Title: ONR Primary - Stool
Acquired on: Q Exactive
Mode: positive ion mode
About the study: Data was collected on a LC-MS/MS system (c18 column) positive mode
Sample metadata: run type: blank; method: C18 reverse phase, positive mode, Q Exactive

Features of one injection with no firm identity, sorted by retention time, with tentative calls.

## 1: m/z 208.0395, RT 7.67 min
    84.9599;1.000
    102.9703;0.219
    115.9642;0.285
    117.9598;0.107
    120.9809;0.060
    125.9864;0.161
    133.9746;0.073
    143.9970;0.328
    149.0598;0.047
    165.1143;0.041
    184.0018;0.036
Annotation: Reads as calcium adduct ion (CaC7H10N3O2+). Confidence 0.80.

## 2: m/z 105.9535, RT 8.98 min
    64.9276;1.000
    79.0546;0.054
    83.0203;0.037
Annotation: Reads as inorganic or metal-containing ion. A better scan would help confirm this. Confidence 0.78.

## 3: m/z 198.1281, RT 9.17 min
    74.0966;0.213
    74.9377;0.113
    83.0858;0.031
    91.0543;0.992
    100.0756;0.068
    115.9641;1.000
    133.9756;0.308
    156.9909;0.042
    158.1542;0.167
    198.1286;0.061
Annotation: Composition C14H16N+; not identified further. Some main peaks are unassigned, so the spectrum may be mixed.

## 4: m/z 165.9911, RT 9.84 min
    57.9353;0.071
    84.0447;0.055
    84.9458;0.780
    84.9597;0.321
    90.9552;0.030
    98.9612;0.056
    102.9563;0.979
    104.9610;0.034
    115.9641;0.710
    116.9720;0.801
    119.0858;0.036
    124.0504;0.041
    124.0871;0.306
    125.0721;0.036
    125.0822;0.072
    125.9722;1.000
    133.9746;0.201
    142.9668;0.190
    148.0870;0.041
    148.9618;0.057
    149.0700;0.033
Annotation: Reads as inorganic or metal-containing ion. Confidence 0.80.

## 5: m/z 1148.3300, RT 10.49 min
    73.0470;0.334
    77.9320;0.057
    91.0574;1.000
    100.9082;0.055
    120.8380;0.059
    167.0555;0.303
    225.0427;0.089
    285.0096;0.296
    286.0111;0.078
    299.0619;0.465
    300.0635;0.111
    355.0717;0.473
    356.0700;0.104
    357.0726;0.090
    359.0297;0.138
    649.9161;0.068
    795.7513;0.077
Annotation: Reads as siloxane background ion. Confidence 0.95.

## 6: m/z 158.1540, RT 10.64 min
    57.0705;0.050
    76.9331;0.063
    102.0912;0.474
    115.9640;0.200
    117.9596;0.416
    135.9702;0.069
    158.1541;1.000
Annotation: Likely formula C9H19NO ([M+H]+, ion C9H20NO+).

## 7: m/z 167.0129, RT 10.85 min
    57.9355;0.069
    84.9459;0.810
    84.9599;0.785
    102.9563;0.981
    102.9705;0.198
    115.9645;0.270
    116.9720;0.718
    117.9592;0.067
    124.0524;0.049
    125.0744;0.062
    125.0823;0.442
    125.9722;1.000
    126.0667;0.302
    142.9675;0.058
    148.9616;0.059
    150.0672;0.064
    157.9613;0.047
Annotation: Reads as inorganic or metal-containing ion. Confidence 0.80.

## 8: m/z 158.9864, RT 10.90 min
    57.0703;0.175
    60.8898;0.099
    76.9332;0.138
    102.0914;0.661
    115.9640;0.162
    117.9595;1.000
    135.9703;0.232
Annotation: Reads as inorganic or metal-containing ion. Confidence 0.80.

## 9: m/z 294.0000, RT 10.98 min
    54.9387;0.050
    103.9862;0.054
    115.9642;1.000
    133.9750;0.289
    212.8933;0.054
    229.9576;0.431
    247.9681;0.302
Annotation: Reads as inorganic or metal-containing ion. Confidence 0.80.

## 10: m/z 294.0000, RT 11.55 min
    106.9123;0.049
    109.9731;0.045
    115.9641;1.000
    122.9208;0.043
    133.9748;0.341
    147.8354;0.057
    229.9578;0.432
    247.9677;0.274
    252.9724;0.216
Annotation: Reads as inorganic or metal-containing ion. Confidence 0.80.

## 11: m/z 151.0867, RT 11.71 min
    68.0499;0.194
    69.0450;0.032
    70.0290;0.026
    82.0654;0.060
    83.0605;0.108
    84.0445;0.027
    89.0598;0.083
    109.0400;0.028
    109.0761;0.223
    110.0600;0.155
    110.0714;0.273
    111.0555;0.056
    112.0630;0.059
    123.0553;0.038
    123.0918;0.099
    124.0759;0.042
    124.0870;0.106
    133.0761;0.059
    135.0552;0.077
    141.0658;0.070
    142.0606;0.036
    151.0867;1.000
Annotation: Composition C8H11N2O+; not identified further. Confidence 0.97.
Peak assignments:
- m/z 151.0867 C8H11N2O+ (precursor)
- m/z 135.0552 C7H7N2O+
- m/z 133.0761 C8H9N2+
- m/z 124.0759 C7H10NO+
- m/z 123.0918 C7H11N2+
- m/z 123.0553 C6H7N2O+
- m/z 111.0555 C5H7N2O+
- m/z 110.0600 C6H8NO+
- m/z 109.0761 C6H9N2+
- m/z 109.0400 C5H5N2O+
- m/z 84.0445 C4H6NO+
- m/z 83.0605 C4H7N2+
- m/z 82.0654 C5H8N+
- m/z 70.0290 C3H4NO+
- m/z 69.0450 C3H5N2+
- m/z 68.0499 C4H6N+

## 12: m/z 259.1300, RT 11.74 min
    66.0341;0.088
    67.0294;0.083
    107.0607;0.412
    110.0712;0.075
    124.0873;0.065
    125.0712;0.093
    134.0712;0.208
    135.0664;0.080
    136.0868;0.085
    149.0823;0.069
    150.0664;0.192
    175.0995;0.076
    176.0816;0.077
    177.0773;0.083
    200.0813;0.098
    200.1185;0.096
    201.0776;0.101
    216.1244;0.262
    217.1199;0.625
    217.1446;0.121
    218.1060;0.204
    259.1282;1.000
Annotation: Neutral losses: C2H2O to 217.1199, HNCO to 216.1244.

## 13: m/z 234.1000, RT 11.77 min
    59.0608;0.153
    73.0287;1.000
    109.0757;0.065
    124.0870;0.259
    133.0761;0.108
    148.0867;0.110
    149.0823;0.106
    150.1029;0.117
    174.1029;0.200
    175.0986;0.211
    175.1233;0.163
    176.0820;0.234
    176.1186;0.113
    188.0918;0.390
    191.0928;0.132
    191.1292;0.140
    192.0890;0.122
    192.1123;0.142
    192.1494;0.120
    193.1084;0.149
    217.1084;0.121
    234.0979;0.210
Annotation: Neutral losses: C2H2O to 192.0890.

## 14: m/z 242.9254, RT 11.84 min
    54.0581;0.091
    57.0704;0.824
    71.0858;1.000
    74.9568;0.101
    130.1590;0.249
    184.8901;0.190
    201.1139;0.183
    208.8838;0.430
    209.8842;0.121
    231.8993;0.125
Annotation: Reads as inorganic or metal-containing ion. A better scan would help confirm this. Confidence 0.78.

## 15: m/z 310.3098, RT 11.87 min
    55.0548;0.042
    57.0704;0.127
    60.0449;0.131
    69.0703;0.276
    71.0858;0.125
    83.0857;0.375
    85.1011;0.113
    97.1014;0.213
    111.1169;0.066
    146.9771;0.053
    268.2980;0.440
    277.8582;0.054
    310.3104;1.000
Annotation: Composition C20H40NO+; not identified further. Confidence 1.00.
Peak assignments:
- m/z 310.3104 C20H40NO+ (precursor)
- m/z 111.1169 C8H15+
- m/z 97.1014 C7H13+
- m/z 85.1011 C6H13+
- m/z 83.0857 C6H11+
- m/z 71.0858 C5H11+
- m/z 69.0703 C5H9+
- m/z 60.0449 C2H6NO+
- m/z 57.0704 C4H9+
- m/z 55.0548 C4H7+
Chance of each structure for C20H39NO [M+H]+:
- 30% N-[(Z)-octadec-9-enyl]acetamide, CCCCCCCCC=CCCCCCCCCNC(C)=O
- 70% other
